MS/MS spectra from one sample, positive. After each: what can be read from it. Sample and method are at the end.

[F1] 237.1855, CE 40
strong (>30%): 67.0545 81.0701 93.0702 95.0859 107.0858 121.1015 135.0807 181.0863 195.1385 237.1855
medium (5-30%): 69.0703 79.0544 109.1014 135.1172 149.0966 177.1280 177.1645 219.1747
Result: C15H25O2+; most likely C15H24O2 as [M+H]+. No structure assigned. (p = 0.81) The spectrum may be mixed. Elutes at 80 s.

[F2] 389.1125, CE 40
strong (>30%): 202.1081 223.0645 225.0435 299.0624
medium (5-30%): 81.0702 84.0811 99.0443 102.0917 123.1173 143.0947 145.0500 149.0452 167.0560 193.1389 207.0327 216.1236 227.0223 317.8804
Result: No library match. No confident formula. Small ions: 123.1173 C9H15+, 102.0917 C5H12NO+, 84.0811 C5H10N+. Commonly read as 84.0811 (lysine or pipecolate immonium), though other structures fit. The spectrum may be mixed. Elutes at 82 s.

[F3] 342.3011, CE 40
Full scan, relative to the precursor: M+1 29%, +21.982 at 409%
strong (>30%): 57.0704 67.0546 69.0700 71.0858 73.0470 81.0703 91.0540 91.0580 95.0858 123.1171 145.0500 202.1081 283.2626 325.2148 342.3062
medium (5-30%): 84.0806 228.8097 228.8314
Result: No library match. No confident formula. Small ions: 95.0858 C7H11+, 81.0703 C6H9+, 57.0704 C4H9+. Elutes at 79 s.

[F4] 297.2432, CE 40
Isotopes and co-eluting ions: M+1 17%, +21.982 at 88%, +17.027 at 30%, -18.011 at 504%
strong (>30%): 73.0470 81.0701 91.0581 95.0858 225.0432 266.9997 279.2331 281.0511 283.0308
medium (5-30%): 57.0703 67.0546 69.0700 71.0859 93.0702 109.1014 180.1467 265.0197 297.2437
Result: Ion formula C18H33O3+; adduct and structure open. (p = 1.00). Elutes at 79 s.

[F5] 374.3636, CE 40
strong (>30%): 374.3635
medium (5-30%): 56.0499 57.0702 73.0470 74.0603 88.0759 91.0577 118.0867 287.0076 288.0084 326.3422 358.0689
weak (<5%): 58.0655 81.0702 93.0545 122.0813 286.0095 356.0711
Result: C22H48NO3+; most likely C22H47NO3 as [M+H]+. No structure assigned. (p = 0.76) The spectrum may be mixed. Elutes at 91 s.
Candidates for C22H48NO3 [M]+, with the chance of each: hydroxy-bis(2-hydroxyethyl)-octadecylazanium, CCCCCCCCCCCCCCCCCC[N+](O)(CCO)CCO: 0.14; not listed: 0.86

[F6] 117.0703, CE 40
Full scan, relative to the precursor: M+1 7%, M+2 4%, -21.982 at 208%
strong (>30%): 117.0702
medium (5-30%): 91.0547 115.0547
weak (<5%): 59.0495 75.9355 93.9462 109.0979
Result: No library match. No confident formula. Small ions: 115.0547 C9H7+, 91.0547 C7H7+. Commonly read as 91.0547 (benzyl or tropylium), though other structures fit. Elutes at 78 s.

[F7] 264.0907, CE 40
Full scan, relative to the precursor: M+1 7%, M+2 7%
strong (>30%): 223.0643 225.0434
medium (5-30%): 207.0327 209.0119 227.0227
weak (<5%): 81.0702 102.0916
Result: Likely siloxane background ion. (p = 0.95). Elutes at 86 s.

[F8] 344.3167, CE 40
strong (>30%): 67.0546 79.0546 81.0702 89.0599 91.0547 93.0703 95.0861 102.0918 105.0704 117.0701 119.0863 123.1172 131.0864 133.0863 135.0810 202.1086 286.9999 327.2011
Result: Ion formula C20H42NO3+; adduct and structure open. (p = 0.92) The spectrum may be mixed. Elutes at 77 s.

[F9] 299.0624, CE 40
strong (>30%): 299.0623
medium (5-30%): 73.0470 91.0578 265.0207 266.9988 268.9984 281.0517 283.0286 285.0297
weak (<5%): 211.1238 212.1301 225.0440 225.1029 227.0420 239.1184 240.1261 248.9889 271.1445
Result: Likely metal adduct ion. (p = 0.52) The spectrum may be mixed. Elutes at 82 s.

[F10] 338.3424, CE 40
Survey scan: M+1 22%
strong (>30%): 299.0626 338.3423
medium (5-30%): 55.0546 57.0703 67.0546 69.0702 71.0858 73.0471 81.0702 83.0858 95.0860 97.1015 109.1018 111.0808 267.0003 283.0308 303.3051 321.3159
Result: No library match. No confident formula. Precursor loses NH3 to 321.3159, H2O + NH3 to 303.3051. Small ions: 97.1015 C7H13+, 83.0858 C6H11+, 69.0702 C5H9+. Elutes at 86 s.

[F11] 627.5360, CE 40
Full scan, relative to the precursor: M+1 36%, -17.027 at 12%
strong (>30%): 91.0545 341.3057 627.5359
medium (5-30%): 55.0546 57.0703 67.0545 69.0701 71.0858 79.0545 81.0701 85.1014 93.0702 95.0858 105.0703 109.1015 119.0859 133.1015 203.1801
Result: Best ion formula, uncertain: C41H71O4+. (p = 0.51). Elutes at 74 s.

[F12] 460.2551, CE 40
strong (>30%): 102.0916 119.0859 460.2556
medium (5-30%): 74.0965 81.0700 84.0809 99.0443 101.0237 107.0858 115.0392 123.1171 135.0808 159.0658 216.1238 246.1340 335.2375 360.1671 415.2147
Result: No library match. Formula candidates: C22H38NO9+, score 0.87. Small ions: 135.0808 C9H11O+, 119.0859 C9H11+, 102.0916 C5H12NO+. The spectrum may be mixed. Elutes at 89 s.

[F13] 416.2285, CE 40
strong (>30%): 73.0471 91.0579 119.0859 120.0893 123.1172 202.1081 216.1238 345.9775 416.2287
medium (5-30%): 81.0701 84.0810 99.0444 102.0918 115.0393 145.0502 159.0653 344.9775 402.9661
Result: Best ion formula, uncertain: C20H34NO8+. This spectrum alone may not be enough to confirm it. (p = 0.58) The spectrum may be mixed. Elutes at 90 s.

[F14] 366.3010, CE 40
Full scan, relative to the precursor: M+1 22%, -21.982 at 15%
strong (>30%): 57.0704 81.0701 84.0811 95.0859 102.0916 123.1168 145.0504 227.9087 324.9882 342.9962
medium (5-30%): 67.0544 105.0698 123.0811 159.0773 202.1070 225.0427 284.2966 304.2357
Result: Ion formula C22H40NO3+; adduct and structure open. (p = 0.96). Elutes at 85 s.

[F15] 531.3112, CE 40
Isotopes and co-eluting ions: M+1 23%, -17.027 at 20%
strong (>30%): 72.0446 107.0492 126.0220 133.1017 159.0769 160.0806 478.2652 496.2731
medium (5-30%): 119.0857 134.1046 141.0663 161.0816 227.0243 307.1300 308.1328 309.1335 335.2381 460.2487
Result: Best ion formula, uncertain: C26H47N2O7S+. This spectrum alone may not be enough to confirm it. (p = 0.84). Elutes at 89 s.
Candidates for C26H43NO7S [M+NH4]+, with the chance of each: CC(CCC(=O)NCCS(=O)(=O)O)C1CCC2C3C(=O)C(O)C4CC(O)CCC4(C)C3CCC12C (in silico): 0.10; 7-oxo-taurodeoxycholate, CC(CCC(=O)NCCS(=O)(=O)O)C1CCC2C3C(=O)CC4CC(O)CCC4(C)C3CC(O)C12C: 0.10; not listed: 0.80

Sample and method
MS platform: Thermo Q Exactive HF-X Orbitrap
Method: positive ion data-dependent MS/MS
Run type: pooled QC
Sample metadata: material: Blood (serum); chromatography: HILIC; SeQuant ZIC- pHILIC (150 x 2.1mm,5um)
Dataset: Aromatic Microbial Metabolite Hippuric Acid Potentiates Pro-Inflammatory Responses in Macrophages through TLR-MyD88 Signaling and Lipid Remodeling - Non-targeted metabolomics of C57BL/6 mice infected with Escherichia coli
